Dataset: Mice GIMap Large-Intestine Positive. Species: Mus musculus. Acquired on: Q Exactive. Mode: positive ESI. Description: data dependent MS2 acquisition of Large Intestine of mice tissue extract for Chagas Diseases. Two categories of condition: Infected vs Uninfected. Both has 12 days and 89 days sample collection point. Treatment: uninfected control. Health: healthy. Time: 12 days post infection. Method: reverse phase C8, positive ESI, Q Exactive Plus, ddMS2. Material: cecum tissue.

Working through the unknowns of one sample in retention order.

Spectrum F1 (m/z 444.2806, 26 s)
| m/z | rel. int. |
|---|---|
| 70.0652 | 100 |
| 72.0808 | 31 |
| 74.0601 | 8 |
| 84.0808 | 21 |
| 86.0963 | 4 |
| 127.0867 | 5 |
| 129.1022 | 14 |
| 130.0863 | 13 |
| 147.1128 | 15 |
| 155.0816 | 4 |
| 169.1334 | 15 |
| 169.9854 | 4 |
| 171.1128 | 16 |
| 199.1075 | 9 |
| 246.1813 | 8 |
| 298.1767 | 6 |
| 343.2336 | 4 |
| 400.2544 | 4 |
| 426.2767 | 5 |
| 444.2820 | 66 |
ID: Fragments with one fitting formula: 171.1128 C8H15N2O2+, 169.1334 C9H17N2O+, 147.1128 C6H15N2O2+, 130.0863 C6H12NO2+, 129.1022 C6H13N2O+, 127.0867 C6H11N2O+, 84.0808 C5H10N+, 74.0601 C3H8NO+, 72.0808 C4H10N+, 70.0652 C4H8N+. Formula: undetermined. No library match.

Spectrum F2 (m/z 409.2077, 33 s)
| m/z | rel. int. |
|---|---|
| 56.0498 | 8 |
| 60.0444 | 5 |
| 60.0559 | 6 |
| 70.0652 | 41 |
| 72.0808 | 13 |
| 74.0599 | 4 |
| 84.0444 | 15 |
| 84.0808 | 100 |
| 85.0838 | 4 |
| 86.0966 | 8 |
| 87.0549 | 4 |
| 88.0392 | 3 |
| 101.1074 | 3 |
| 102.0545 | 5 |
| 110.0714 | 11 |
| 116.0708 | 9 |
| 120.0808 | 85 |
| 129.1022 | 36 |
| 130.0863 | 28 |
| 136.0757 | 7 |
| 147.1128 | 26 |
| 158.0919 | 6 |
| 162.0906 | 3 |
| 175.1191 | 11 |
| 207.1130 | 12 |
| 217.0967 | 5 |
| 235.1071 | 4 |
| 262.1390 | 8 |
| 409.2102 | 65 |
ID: Fragments with one fitting formula: 158.0919 C6H12N3O2+, 147.1128 C6H15N2O2+, 136.0757 C8H10NO+, 130.0863 C6H12NO2+, 129.1022 C6H13N2O+, 120.0808 C8H10N+, 116.0708 C5H10NO2+, 110.0714 C5H8N3+, 102.0545 C4H8NO2+, 86.0966 C5H12N+, 84.0808 C5H10N+, 84.0444 C4H6NO+, 72.0808 C4H10N+, 70.0652 C4H8N+, 60.0444 C2H6NO+, 56.0498 C3H6N+. Formula candidates: C19H29N4O6+ 0.37. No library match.

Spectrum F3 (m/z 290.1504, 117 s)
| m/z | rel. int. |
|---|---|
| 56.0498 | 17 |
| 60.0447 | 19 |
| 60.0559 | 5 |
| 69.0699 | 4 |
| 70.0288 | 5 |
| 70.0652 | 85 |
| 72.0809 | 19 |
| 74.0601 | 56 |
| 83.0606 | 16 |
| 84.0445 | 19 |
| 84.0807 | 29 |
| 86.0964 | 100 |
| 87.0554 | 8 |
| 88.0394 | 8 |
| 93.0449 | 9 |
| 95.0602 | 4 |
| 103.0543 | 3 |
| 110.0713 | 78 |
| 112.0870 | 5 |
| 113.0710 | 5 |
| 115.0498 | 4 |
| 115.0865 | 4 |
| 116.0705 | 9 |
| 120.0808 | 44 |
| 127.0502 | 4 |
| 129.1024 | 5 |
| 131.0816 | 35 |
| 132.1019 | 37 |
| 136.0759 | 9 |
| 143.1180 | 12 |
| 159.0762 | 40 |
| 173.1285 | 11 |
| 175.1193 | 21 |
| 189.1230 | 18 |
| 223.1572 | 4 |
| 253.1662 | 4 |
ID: Tentative composition C15H20N3O3+. This ion alone may not settle the call.
Fragment ions: 56.0498 C3H6N+; 60.0447 C2H6NO+; 70.0288 C3H4NO+; 70.0652 C4H8N+; 72.0809 C4H10N+; 74.0601 C3H8NO+; 83.0606 C4H7N2+; 84.0445 C4H6NO+; 84.0807 C5H10N+; 86.0964 C5H12N+; 87.0554 C3H7N2O+; 88.0394 C3H6NO2+; 93.0449 C5H5N2+ (loss of C10H15NO3); 95.0602 C5H7N2+ (loss of C10H13NO3); 110.0713 C5H8N3+ (loss of C10H12O3); 112.0870 C5H10N3+ (loss of C10H10O3); 113.0710 C5H9N2O+ (loss of C10H11NO2); 115.0865 C5H11N2O+ (loss of C10H9NO2); 116.0705 C5H10NO2+ (loss of C10H10N2O); 120.0808 C8H10N+ (loss of C7H10N2O3); 129.1024 C6H13N2O+ (loss of C9H7NO2); 131.0816 C5H11N2O2+ (loss of C10H9NO); 132.1019 C6H14NO2+ (loss of C9H6N2O); 136.0759 C8H10NO+ (loss of C7H10N2O2); 143.1180 C7H15N2O+ (loss of C8H5NO2); 159.0762 C6H11N2O3+ (loss of C9H9N)

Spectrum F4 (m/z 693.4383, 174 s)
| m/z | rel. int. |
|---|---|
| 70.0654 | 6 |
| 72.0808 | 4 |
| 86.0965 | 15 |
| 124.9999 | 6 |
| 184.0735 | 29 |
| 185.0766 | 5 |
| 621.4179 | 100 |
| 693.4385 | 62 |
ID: Fragments with one fitting formula: 86.0965 C5H12N+, 70.0654 C4H8N+. Formula: undetermined. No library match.

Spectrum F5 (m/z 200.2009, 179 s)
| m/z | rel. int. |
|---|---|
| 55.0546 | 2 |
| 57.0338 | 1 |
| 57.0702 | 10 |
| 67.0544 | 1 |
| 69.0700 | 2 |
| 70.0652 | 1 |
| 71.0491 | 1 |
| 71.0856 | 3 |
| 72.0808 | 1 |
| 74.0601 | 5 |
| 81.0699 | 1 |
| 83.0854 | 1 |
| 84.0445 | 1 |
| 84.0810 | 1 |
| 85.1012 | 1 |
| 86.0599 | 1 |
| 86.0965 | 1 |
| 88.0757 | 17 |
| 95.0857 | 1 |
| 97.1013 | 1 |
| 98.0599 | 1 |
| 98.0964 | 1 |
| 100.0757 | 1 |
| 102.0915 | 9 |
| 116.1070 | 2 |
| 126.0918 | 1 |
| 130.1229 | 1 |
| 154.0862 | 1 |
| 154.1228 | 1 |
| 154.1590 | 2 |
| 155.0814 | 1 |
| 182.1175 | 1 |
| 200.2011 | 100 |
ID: Likely Dodecanamide, CCCCCCCCCCCC(N)=O or a close isomer (C12H25NO, [M+H]+). Class: Fatty Acyls.
Fragment ions: 55.0546 C4H7+ (loss of C8H19NO); 57.0338 C3H5O+ (loss of C9H21N); 57.0702 C4H9+ (loss of C8H17NO); 67.0544 C5H7+ (loss of C7H19NO); 69.0700 C5H9+ (loss of C7H17NO); 70.0652 C4H8N+ (loss of C8H18O); 71.0491 C4H7O+ (loss of C8H19N); 71.0856 C5H11+ (loss of C7H15NO); 72.0808 C4H10N+ (loss of C8H16O); 74.0601 C3H8NO+ (loss of C9H18); 81.0699 C6H9+ (loss of C6H17NO); 83.0854 C6H11+ (loss of C6H15NO); 84.0810 C5H10N+ (loss of C7H16O); 85.1012 C6H13+ (loss of C6H13NO); 86.0599 C4H8NO+ (loss of C8H18); 86.0965 C5H12N+ (loss of C7H14O); 88.0757 C4H10NO+ (loss of C8H16); 95.0857 C7H11+ (loss of C5H15NO); 97.1013 C7H13+ (loss of C5H13NO); 98.0964 C6H12N+ (loss of C6H14O); 100.0757 C5H10NO+ (loss of C7H16); 102.0915 C5H12NO+ (loss of C7H14); 116.1070 C6H14NO+ (loss of C6H12); 130.1229 C7H16NO+ (loss of C5H10); 154.1590 C10H20N+ (loss of C2H6O); 200.2011 C12H26NO+ (precursor)
Structure candidates for C12H25NO [M+H]+, most likely first: Dodecanamide, CCCCCCCCCCCC(N)=O, p=0.75; something else, p=0.25

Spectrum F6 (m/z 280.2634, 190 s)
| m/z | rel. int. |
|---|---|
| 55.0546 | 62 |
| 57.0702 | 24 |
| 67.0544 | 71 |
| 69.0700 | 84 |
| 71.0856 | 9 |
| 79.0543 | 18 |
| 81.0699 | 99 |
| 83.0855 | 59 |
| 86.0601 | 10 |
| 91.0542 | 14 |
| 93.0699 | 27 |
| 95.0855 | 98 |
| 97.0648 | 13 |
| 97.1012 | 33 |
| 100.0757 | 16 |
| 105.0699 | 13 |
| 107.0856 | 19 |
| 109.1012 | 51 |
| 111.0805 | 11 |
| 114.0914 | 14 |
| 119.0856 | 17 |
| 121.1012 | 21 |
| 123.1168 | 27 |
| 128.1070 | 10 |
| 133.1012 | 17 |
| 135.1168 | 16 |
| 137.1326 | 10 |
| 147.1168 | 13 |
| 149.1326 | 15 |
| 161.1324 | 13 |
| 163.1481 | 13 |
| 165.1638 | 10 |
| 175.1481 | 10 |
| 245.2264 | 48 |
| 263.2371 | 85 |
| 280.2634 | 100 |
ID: Tentatively the lipid FA 18:2 amide (C18H33NO, [M+H]+).
Fragment ions: 55.0546 C4H7+; 57.0702 C4H9+; 67.0544 C5H7+; 69.0700 C5H9+; 71.0856 C5H11+; 79.0543 C6H7+; 81.0699 C6H9+ (loss of C12H25NO); 83.0855 C6H11+ (loss of C12H23NO); 86.0601 C4H8NO+ (loss of C14H26); 91.0542 C7H7+ (loss of C11H27NO); 93.0699 C7H9+ (loss of C11H25NO); 95.0855 C7H11+ (loss of C11H23NO); 97.0648 C6H9O+ (loss of C12H25N); 97.1012 C7H13+ (loss of C11H21NO); 100.0757 C5H10NO+ (loss of C13H24); 105.0699 C8H9+ (loss of C10H25NO); 107.0856 C8H11+ (loss of C10H23NO); 109.1012 C8H13+ (loss of C10H21NO); 111.0805 C7H11O+ (loss of C11H23N); 114.0914 C6H12NO+ (loss of C12H22); 119.0856 C9H11+ (loss of C9H23NO); 121.1012 C9H13+ (loss of C9H21NO); 123.1168 C9H15+ (loss of C9H19NO); 128.1070 C7H14NO+ (loss of C11H20); 133.1012 C10H13+ (loss of C8H21NO); 135.1168 C10H15+ (loss of C8H19NO); 137.1326 C10H17+ (loss of C8H17NO); 147.1168 C11H15+ (loss of C7H19NO); 149.1326 C11H17+ (loss of C7H17NO); 163.1481 C12H19+ (loss of C6H15NO); 165.1638 C12H21+ (loss of C6H13NO); 245.2264 C18H29+ (loss of H2O + NH3); 263.2371 C18H31O+ (loss of NH3); 280.2634 C18H34NO+ (precursor)

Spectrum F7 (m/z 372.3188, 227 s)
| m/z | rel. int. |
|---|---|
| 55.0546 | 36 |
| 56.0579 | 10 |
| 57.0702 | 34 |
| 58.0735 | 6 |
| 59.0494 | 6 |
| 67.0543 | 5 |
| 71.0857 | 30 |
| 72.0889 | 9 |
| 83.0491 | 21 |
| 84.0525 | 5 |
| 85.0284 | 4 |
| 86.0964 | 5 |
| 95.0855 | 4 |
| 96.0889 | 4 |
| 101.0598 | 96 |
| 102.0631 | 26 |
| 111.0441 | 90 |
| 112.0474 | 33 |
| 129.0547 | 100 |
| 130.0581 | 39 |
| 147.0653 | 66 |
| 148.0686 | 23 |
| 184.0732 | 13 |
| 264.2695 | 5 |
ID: Fragments with one fitting formula: 147.0653 C6H11O4+, 129.0547 C6H9O3+, 111.0441 C6H7O2+, 101.0598 C5H9O2+, 83.0491 C5H7O+, 71.0857 C5H11+, 59.0494 C3H7O+, 57.0702 C4H9+, 55.0546 C4H7+. Formula: undetermined. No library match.

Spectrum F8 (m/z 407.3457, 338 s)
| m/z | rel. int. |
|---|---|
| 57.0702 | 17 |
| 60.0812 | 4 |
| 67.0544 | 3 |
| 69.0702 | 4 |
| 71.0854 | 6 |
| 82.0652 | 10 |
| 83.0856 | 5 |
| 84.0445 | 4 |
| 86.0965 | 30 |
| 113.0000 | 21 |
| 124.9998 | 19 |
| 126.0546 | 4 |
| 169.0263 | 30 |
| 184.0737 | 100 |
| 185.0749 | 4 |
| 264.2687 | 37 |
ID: Fragments with one fitting formula: 86.0965 C5H12N+, 82.0652 C5H8N+, 71.0854 C5H11+, 57.0702 C4H9+. Formula: undetermined. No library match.

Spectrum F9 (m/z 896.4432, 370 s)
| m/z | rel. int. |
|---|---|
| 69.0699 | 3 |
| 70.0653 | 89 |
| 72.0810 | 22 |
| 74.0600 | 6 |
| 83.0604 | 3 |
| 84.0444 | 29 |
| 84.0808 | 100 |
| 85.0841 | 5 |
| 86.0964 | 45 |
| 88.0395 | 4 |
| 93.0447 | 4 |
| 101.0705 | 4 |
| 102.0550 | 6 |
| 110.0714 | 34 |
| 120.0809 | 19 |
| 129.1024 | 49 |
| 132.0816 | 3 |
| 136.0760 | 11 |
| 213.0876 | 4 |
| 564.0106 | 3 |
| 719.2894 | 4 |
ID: Fragments with one fitting formula: 136.0760 C8H10NO+, 129.1024 C6H13N2O+, 120.0809 C8H10N+, 110.0714 C5H8N3+, 102.0550 C4H8NO2+, 86.0964 C5H12N+, 84.0808 C5H10N+, 84.0444 C4H6NO+, 74.0600 C3H8NO+, 72.0810 C4H10N+, 70.0653 C4H8N+. Formula: undetermined. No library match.
